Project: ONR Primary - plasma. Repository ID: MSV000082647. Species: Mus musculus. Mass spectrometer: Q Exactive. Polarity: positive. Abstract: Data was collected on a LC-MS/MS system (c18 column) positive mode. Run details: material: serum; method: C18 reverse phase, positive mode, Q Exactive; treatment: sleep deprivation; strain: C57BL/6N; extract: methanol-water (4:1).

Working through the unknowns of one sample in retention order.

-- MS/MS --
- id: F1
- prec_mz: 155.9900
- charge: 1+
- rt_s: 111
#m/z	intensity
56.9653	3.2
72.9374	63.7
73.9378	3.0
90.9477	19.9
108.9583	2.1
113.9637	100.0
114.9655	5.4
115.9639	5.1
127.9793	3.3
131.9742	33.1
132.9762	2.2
Reads as inorganic or metal-containing ion.

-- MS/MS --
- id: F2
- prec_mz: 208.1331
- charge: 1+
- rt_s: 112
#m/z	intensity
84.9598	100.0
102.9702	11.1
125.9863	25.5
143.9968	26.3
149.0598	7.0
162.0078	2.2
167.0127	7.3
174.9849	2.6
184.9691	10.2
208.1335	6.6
Ion formula probably C12H18NO2+. Some main peaks are unassigned, so the spectrum may be mixed.

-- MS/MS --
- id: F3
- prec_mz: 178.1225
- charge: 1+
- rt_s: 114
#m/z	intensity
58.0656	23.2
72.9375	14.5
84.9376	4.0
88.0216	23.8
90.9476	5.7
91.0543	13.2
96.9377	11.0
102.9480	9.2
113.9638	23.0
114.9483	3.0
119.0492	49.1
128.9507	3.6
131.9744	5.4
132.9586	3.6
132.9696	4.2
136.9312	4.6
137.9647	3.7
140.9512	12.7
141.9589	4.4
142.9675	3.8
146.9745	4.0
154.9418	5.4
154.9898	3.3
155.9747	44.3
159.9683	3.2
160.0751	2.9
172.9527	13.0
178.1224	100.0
The ion is C11H16NO+.

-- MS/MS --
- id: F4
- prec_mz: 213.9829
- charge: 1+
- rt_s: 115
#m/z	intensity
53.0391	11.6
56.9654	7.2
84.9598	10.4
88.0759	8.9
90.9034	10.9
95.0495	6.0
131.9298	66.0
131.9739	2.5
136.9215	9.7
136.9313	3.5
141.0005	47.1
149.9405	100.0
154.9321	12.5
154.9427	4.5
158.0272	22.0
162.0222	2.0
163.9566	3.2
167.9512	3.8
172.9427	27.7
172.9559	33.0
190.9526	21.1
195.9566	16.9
Reads as inorganic or metal-containing ion.

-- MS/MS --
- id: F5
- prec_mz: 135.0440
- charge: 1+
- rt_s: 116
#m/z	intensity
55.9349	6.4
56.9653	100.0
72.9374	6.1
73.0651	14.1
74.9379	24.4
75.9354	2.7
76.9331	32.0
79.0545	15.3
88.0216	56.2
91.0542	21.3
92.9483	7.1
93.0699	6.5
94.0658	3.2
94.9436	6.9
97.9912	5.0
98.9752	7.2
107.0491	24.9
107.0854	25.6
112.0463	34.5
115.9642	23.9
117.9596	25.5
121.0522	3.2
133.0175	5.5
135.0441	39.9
Ion formula probably C8H7O2+. May be an in-source fragment. Some main peaks are unassigned, so the spectrum may be mixed.

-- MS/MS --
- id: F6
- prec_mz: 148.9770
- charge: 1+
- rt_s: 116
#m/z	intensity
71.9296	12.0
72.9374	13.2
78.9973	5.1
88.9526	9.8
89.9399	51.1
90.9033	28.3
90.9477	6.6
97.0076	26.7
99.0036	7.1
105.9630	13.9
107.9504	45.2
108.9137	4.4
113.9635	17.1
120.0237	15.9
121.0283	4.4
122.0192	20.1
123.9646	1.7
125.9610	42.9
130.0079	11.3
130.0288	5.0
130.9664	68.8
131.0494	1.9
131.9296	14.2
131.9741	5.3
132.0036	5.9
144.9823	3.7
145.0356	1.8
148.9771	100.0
Reads as inorganic or metal-containing ion.

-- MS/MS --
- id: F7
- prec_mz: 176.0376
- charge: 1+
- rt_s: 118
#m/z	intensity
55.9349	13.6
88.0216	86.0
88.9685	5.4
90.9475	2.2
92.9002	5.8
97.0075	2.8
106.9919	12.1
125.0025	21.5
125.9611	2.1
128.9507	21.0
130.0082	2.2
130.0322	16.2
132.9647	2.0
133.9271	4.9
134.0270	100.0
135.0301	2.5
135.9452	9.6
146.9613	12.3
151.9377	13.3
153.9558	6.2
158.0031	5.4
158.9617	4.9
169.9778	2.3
[M+H]+ of C6H9NO3S; best candidate, uncertain: CC(=O)N1CSCC1C(=O)O. Class: Carboxylic acids and derivatives.
Ranked candidates for C6H9NO3S [M+H]+: CC(=O)N1CSCC1C(=O)O: 0.68 | N-Acetyl-thiaproline, CC(=O)N1CCSC1C(=O)O: 0.07 | not listed: 0.25
Assigned peaks: 134.0270 C4H8NO2S+ loss of C2H2O | 130.0322 C5H8NOS+ loss of CH2O2 | 88.9685 C2HO2S+ loss of C4H9NO | 88.0216 C3H6NS+ loss of C3H4O3

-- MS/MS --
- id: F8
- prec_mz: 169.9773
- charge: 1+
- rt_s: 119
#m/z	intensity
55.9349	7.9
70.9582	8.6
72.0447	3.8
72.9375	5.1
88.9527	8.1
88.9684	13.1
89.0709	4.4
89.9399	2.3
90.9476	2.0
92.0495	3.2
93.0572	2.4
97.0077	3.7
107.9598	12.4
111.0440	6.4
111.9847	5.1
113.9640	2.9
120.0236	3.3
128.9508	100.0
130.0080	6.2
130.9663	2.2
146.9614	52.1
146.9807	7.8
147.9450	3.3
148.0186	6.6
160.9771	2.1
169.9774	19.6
Reads as inorganic or metal-containing ion.

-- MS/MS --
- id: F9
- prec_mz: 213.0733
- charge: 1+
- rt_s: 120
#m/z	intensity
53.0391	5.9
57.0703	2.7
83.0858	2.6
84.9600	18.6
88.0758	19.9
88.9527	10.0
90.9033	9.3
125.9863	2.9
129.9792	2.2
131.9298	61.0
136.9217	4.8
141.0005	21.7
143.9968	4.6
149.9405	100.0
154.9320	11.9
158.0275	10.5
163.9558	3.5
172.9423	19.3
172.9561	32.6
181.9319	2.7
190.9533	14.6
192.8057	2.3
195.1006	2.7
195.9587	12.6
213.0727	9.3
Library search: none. No formula scored well. By mass alone: 53.0391 C4H5+.

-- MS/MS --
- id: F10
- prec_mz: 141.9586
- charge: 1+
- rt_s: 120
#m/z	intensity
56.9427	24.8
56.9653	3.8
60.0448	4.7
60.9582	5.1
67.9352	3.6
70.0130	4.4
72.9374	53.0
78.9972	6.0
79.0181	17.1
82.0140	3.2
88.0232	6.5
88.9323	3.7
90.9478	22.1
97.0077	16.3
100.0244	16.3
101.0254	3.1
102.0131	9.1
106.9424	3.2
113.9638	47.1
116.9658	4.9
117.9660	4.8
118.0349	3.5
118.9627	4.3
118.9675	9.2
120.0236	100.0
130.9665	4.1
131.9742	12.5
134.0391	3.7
Reads as inorganic or metal-containing ion.

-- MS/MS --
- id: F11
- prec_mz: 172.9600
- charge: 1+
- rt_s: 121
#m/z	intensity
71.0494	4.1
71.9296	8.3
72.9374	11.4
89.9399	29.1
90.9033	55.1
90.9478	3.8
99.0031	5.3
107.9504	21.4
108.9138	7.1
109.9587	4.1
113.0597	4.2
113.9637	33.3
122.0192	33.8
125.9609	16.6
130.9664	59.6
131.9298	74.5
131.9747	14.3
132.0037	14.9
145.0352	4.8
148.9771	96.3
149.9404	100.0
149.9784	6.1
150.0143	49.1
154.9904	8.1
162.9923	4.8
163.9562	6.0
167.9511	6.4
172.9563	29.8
Reads as inorganic or metal-containing ion.

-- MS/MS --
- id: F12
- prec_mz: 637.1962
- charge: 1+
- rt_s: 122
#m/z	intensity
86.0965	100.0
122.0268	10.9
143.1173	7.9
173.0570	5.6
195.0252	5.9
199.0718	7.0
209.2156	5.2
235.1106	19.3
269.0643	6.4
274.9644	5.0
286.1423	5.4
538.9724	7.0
Likely formula C23H36N6O11S2 ([M+H]+, ion C23H37N6O11S2+). A better scan would help confirm this.
Assigned peaks: 269.0643 C9H13N6S2+ | 235.1106 C9H19N2O3S+ | 173.0570 C7H5N6+ | 143.1173 C7H15N2O+ | 122.0268 C3H8NO2S+ | 86.0965 C5H12N+

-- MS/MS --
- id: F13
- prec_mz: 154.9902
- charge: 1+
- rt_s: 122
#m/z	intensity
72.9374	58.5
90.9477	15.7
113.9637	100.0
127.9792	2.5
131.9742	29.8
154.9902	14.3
Reads as inorganic or metal-containing ion.

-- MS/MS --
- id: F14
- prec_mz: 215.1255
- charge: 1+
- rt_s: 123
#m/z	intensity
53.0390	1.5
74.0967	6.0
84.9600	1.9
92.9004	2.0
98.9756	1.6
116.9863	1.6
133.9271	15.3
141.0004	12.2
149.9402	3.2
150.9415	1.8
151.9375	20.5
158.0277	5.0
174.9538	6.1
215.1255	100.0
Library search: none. No formula scored well. By mass alone: 74.0967 C4H12N+.

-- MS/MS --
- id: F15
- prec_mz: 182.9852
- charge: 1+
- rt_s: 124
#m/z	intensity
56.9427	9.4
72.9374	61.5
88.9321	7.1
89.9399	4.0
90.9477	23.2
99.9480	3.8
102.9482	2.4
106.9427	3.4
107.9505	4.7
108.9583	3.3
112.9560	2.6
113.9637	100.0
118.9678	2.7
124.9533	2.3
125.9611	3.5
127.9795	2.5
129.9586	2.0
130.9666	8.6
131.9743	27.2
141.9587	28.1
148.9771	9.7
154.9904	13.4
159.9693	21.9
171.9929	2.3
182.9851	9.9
Reads as inorganic or metal-containing ion.
